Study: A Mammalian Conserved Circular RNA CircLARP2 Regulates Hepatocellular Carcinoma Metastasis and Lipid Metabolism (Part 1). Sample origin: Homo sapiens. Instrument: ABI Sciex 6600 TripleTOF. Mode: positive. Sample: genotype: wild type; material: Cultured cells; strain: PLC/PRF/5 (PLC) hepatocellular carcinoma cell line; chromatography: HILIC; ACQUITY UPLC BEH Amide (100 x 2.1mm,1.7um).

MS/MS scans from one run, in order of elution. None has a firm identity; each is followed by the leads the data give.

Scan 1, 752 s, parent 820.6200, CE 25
86.0968 : 12% C5H12N+, 146.9815 : 27% C2H5NaO4P+, 164.0078 : 7% C2H8NNaO4P+, 184.0729 : 100%, 615.5704 : 4%, 637.5517 : 10%, 679.5605 : 9%, 761.5438 : 45% C43H79NaO7P+ loss of C3H9N, 777.5379 : 3%
Interpretation: Best ion formula, uncertain: C46H88NNaO7P+. This ion alone may not settle the call. The spectrum may be mixed.

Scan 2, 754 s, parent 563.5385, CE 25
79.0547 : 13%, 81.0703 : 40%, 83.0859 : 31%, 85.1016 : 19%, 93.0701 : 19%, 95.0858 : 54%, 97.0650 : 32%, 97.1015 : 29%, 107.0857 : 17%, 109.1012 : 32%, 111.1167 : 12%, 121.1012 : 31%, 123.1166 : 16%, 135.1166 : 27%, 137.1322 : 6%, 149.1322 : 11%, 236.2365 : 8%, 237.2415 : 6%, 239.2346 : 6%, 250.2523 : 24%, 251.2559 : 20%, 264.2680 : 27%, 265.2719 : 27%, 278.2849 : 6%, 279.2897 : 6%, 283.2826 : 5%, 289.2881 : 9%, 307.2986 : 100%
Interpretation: Low-mass fragments fit 149.1322 C11H17+, 137.1322 C10H17+, 135.1166 C10H15+, 123.1166 C9H15+, 121.1012 C9H13+, 111.1167 C8H15+, 109.1012 C8H13+, 107.0857 C8H11+, 97.1015 C7H13+, 97.0650 C6H9O+, 95.0858 C7H11+, 93.0701 C7H9+, 85.1016 C6H13+, 83.0859 C6H11+, 81.0703 C6H9+, 79.0547 C6H7+.

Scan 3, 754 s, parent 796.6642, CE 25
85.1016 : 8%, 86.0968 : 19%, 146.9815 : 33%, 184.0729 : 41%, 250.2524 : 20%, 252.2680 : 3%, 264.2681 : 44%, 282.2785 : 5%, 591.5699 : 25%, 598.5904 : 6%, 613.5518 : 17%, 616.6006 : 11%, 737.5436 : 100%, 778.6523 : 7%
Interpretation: Low-mass fragments fit 86.0968 C5H12N+, 85.1016 C6H13+. The spectrum may be mixed.

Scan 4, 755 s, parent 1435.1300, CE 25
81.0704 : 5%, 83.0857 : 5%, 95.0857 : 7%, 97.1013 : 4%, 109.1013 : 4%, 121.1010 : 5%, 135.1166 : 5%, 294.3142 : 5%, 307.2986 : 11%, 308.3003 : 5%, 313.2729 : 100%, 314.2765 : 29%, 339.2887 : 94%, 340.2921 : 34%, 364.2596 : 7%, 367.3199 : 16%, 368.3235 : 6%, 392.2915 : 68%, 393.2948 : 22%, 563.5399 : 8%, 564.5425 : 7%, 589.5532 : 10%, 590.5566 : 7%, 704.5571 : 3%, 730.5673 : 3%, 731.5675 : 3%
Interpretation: Low-mass fragments fit 135.1166 C10H15+, 95.0857 C7H11+, 81.0704 C6H9+.

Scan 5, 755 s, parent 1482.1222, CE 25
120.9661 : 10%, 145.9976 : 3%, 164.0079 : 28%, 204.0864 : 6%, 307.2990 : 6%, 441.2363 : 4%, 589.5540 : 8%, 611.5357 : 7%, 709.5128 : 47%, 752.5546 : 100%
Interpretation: Ion formula C82H160N2NaO14P2+; adduct and structure open. This ion alone may not settle the call. Much of the strong signal is not assigned to this ion.

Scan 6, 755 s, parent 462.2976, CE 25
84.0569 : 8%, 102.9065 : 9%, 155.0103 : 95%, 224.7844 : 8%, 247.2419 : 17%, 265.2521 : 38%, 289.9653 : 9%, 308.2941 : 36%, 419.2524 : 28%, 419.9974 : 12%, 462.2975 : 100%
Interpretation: Candidate ion formulas, none certain: C23H45NO6P+ (62% of fragment height).

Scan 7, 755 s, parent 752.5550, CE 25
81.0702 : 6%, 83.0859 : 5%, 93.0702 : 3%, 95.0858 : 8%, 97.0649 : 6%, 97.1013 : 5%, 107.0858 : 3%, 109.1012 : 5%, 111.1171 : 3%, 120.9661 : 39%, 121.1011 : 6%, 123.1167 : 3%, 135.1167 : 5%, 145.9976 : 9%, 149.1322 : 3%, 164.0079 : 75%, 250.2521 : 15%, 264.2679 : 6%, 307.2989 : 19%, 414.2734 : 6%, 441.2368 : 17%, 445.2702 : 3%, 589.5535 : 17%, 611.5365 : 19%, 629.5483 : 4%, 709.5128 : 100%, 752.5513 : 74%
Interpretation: Mass differences fit C2H8NO4P to 611.5365. Low-mass fragments fit 135.1167 C10H15+, 121.1011 C9H13+, 109.1012 C8H13+, 97.1013 C7H13+, 97.0649 C6H9O+, 95.0858 C7H11+, 83.0859 C6H11+, 81.0702 C6H9+.

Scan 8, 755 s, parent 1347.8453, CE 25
388.1197 : 1%, 730.2357 : 1%, 982.7141 : 17% C53H101NNaO13+, 1144.7661 : 5%, 1347.8462 : 100% precursor
Interpretation: Tentatively GA1 d18:1/23:0, CCCCCCCCCCCCCC=CC(O)C(COC1OC(CO)C(OC2OC(CO)C(OC3OC(CO)C(O)C(OC4OC(CO)C(O)C(O)C4O)C3NC(C)=O)C(O)C2O)C(O)C1O)NC(=O)CCCCCCCCCCCCCCCCCCCCCC or a related isomer (C67H124N2O23, [M+Na]+). This ion alone may not settle the call.

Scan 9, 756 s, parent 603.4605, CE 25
85.1015 : 7% C6H13+, 193.0128 : 9% C9H5O5+, 305.1375 : 85% C17H21O5+, 333.1688 : 100% C19H25O5+
Interpretation: Tentatively 1-O,4-O-didecyl 2-O-octyl benzene-1,2,4-tricarboxylate, CCCCCCCCCCOC(=O)c1ccc(C(=O)OCCCCCCCCCC)c(C(=O)OCCCCCCCC)c1 or a related isomer (C37H62O6, [M+H]+). Class: Benzene and substituted derivatives.
Candidates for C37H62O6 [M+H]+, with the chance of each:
  1-O,2-O-didecyl 4-O-octyl benzene-1,2,4-tricarboxylate, CCCCCCCCCCOC(=O)c1ccc(C(=O)OCCCCCCCC)cc1C(=O)OCCCCCCCCCC, p=0.18
  2-O,4-O-didecyl 1-O-octyl benzene-1,2,4-tricarboxylate, CCCCCCCCCCOC(=O)c1ccc(C(=O)OCCCCCCCC)c(C(=O)OCCCCCCCCCC)c1, p=0.09
  1-O,4-O-didecyl 2-O-octyl benzene-1,2,4-tricarboxylate, CCCCCCCCCCOC(=O)c1ccc(C(=O)OCCCCCCCCCC)c(C(=O)OCCCCCCCC)c1, p=0.09
  not listed, p=0.64

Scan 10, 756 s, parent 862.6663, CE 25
86.0968 : 4%, 184.0729 : 100% C5H15NO4P+, 862.6643 : 7% precursor
Interpretation: Best ion formula, uncertain: C51H93NO7P+. Class: Glycerophospholipids.

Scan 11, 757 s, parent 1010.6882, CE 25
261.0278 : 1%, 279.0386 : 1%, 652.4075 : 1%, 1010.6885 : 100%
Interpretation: Ion formula C54H101KNO13+; adduct and structure open. This ion alone may not settle the call.

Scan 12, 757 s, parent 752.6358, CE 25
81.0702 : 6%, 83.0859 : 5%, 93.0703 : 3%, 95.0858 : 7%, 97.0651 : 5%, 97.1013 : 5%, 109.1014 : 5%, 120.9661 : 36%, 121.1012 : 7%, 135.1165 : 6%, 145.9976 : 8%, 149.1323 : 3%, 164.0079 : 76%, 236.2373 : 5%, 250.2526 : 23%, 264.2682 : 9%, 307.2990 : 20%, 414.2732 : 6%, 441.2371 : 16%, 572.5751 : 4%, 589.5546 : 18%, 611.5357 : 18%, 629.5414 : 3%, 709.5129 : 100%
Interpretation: Low-mass fragments fit 135.1165 C10H15+, 121.1012 C9H13+, 109.1014 C8H13+, 97.1013 C7H13+, 97.0651 C6H9O+, 95.0858 C7H11+, 81.0702 C6H9+. The spectrum may be mixed.

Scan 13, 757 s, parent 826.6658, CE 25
86.0968 : 3%, 184.0728 : 100% C5H15NO4P+, 826.6658 : 8% precursor
Interpretation: C48H93NO7P+; most likely C48H92NO7P as [M+H]+. No structure assigned. Class: Glycerophospholipids.

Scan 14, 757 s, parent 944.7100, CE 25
86.0968 : 4%, 184.0728 : 100% C5H15NO4P+, 944.7079 : 6% precursor
Interpretation: C56H99NO8P+; most likely C56H98NO8P as [M+H]+. No structure assigned. Class: Glycerophospholipids.

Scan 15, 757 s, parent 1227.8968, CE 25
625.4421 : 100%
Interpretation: Ion formula C74H124NaO12+; adduct and structure open. This ion alone may not settle the call. Much of the strong signal is not assigned to this ion.

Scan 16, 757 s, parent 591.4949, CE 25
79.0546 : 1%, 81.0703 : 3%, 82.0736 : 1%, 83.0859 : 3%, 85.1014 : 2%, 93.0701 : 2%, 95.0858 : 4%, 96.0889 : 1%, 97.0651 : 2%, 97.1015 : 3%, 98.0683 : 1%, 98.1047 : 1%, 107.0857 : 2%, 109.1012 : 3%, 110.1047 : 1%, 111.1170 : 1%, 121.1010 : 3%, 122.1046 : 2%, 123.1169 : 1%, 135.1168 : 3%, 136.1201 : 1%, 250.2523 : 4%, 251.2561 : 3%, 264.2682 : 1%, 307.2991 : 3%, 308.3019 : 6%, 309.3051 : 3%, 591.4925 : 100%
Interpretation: Low-mass fragments fit 135.1168 C10H15+, 123.1169 C9H15+, 121.1010 C9H13+, 111.1170 C8H15+, 109.1012 C8H13+, 107.0857 C8H11+, 97.1015 C7H13+, 97.0651 C6H9O+, 95.0858 C7H11+, 93.0701 C7H9+, 85.1014 C6H13+, 83.0859 C6H11+, 81.0703 C6H9+, 79.0546 C6H7+.

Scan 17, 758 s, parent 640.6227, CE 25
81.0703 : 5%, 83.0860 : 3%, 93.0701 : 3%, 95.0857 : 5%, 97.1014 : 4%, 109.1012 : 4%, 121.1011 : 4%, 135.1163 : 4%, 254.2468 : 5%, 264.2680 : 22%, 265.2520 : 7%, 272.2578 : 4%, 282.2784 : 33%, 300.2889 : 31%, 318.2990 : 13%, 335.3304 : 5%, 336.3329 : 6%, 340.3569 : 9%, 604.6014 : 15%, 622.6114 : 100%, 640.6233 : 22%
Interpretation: Ion formula C40H82NO4+; adduct and structure open.

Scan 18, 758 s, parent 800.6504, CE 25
86.0967 : 3%, 184.0728 : 100% C5H15NO4P+, 800.6512 : 7% precursor
Interpretation: Likely the lipid PC O-38:2 (C46H90NO7P, [M+H]+).

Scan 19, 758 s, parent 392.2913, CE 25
294.3148 : 81% C20H40N+ loss of H3PO4, 392.2913 : 100% precursor
Interpretation: Best ion formula, uncertain: C20H43NO4P+. Possibly formed in the source.
